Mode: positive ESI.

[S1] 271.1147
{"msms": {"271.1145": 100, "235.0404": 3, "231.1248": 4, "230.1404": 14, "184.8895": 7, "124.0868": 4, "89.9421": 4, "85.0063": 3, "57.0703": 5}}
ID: Reads as inorganic or metal-containing ion. A better scan would help confirm this. Confidence 0.78. Eluted at 5.9 min.

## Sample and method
Source given for the study: environmental samples
Instrument: Q Exactive
Preparation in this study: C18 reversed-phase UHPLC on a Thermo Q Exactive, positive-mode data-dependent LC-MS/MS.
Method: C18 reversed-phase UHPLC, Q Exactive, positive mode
Data set: EMP 500 Metabolomics
